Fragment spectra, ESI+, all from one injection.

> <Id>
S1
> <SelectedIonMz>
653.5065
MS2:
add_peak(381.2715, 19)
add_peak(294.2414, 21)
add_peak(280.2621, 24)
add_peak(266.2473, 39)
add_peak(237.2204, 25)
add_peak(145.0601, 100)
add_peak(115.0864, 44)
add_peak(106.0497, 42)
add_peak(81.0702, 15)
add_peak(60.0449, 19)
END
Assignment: C37H69N2O7+; most likely C37H68N2O7 as [M+H]+. No structure assigned. Retention 24.3 min.
Assigned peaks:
- 60.0449 C2H6NO+
- 81.0702 C6H9+
- 106.0497 C3H8NO3+
- 115.0864 C5H11N2O+
- 145.0601 C5H9N2O3+
- 237.2204 C16H29O+
- 266.2473 C17H32NO+
- 280.2621 C18H34NO+
- 294.2414 C18H32NO2+
Structure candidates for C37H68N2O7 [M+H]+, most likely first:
- CC(C)CCCCCCCC=CCCC(=O)OC(CCCCCCCCCCCC(C)C)CC(=O)NCC(=O)NC(CO)C(=O)O: 20%
- CCCCCCC=CCCCCCCCC(=O)OC(CCCCCCCC)CCCCCCC(=O)NCC(=O)NC(CO)C(=O)O: 16%
- other: 64%

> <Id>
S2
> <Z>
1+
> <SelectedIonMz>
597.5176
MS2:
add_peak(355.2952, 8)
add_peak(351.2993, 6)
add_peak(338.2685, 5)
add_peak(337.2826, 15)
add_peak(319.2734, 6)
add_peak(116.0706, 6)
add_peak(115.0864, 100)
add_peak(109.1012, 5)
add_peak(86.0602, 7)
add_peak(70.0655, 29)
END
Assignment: C35H69N2O5+; most likely C35H68N2O5 as [M+H]+. No structure assigned. Class: Carboxylic acids and derivatives. Retention 24.1 min.
Assigned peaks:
- 70.0655 C4H8N+
- 86.0602 C4H8NO+
- 109.1012 C8H13+
- 115.0864 C5H11N2O+
- 116.0706 C5H10NO2+
- 319.2734 C20H35N2O+
- 338.2685 C20H36NO3+
- 351.2993 C21H39N2O2+
- 355.2952 C20H39N2O3+
Structure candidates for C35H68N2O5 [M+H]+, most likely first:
- CCCCCCCCCCCCC(CC(=O)NC(CCCN)C(=O)O)OC(=O)CCCCCCCCCCCC(C)C (in silico): 10%
- CC(C)CCCCCCCCCCCC(=O)OC(CCCCCCCCCC(C)C)CC(=O)NC(CCCN)C(=O)O (in silico): 5%
- CCCCCCCCCCCCCCC(=O)OC(CCCCCCC)CCCCCCC(=O)NC(CCCN)C(=O)O: 3%
- 5-amino-2-(9-undecanoyloxynonadecanoylamino)pentanoic acid, CCCCCCCCCCC(=O)OC(CCCCCCCCCC)CCCCCCCC(=O)NC(CCCN)C(=O)O: 3%
- other: 79%

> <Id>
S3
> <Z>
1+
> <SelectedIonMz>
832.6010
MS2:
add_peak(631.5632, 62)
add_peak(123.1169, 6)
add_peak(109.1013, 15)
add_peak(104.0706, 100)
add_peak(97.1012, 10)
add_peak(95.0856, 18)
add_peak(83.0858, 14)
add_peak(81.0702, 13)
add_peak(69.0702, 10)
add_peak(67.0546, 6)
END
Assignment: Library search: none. Formula: undetermined. Fragments with one fitting formula: 123.1169 C9H15+, 109.1013 C8H13+, 104.0706 C4H10NO2+, 97.1012 C7H13+, 95.0856 C7H11+, 83.0858 C6H11+, 81.0702 C6H9+, 69.0702 C5H9+, 67.0546 C5H7+. Retention 24.2 min.

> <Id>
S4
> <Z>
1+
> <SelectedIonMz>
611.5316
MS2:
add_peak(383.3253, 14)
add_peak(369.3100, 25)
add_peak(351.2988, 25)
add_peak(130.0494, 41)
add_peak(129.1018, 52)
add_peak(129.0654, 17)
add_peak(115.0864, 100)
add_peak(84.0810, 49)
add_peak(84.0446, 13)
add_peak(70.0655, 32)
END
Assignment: Likely (3-(tetradecanoyloxy)hexadecanoyl)lysine, CCCCCCCCCCCCCC(=O)OC(CCCCCCCCCCCCC)CC(=O)NC(CCCCN)C(=O)O or a close isomer (C36H70N2O5, [M+H]+). Retention 24.3 min.
Assigned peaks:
- 70.0655 C4H8N+
- 84.0446 C4H6NO+
- 84.0810 C5H10N+
- 115.0864 C5H11N2O+
- 129.0654 C5H9N2O2+
- 129.1018 C6H13N2O+
- 130.0494 C5H8NO3+
- 351.2988 C21H39N2O2+
- 369.3100 C21H41N2O3+
- 383.3253 C22H43N2O3+

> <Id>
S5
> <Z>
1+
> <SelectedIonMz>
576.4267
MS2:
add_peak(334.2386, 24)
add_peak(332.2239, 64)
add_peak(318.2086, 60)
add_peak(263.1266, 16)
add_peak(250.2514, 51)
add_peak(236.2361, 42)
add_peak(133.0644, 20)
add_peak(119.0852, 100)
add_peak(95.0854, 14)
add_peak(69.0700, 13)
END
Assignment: C31H62NO6S+; most likely C31H61NO6S as [M+H]+. No structure assigned. Class: Fatty Acyls. Retention 24.1 min.
Assigned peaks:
- 69.0700 C5H9+
- 95.0854 C7H11+
- 119.0852 C9H11+
- 133.0644 C9H9O+
- 236.2361 C16H30N+
- 263.1266 C15H19O4+
- 318.2086 C16H32NO3S+
- 332.2239 C17H34NO3S+

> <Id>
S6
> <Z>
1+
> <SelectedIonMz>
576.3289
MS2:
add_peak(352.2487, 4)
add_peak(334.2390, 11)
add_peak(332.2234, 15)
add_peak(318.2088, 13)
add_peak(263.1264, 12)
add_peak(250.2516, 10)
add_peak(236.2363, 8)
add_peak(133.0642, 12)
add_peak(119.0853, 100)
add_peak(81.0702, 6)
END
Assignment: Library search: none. Formula: undetermined. Fragments with one fitting formula: 119.0853 C9H11+, 81.0702 C6H9+. Retention 24.2 min.

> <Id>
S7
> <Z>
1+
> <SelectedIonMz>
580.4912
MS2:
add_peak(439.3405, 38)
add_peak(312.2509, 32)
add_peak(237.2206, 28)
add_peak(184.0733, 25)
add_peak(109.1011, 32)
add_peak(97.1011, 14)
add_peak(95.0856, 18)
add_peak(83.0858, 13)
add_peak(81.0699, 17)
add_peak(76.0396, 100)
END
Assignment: [M+H]+ of C35H65NO5; a weak lead is 2-[9-[(Z)-hexadec-9-enoyl]oxyheptadecanoylamino]acetic acid, CCCCCCC=CCCCCCCCC(=O)OC(CCCCCCCC)CCCCCCCC(=O)NCC(=O)O or something close to it. Retention 24.1 min.
Assigned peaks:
- 76.0396 C2H6NO2+
- 81.0699 C6H9+
- 83.0858 C6H11+
- 95.0856 C7H11+
- 97.1011 C7H13+
- 109.1011 C8H13+
- 184.0733 C9H12O4+•
- 237.2206 C16H29O+
- 439.3405 C26H47O5+
Structure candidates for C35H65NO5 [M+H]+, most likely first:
- 2-[9-[(Z)-hexadec-9-enoyl]oxyheptadecanoylamino]acetic acid, CCCCCCC=CCCCCCCCC(=O)OC(CCCCCCCC)CCCCCCCC(=O)NCC(=O)O: 12%
- 2-[8-[(Z)-heptadec-9-enoyl]oxyhexadecanoylamino]acetic acid, CCCCCCCC=CCCCCCCCC(=O)OC(CCCCCCCC)CCCCCCC(=O)NCC(=O)O: 7%
- other: 81%

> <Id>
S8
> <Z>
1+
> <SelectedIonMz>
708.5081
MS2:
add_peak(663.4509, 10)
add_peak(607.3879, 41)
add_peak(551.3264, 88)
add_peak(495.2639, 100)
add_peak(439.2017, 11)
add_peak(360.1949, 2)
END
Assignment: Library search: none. Ranked ion formulas (unconfirmed): C44H71NO4P+ 0.11. Retention 24.3 min.

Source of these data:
Sample origin: Aquimarina amphilecti
Acquired on: Q Exactive Plus
Preparation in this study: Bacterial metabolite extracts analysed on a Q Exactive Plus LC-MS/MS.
Material: bacterial metabolite extract
Setting: Wadden Sea isolate
Data set: microbeMASST submission MPI Bremen
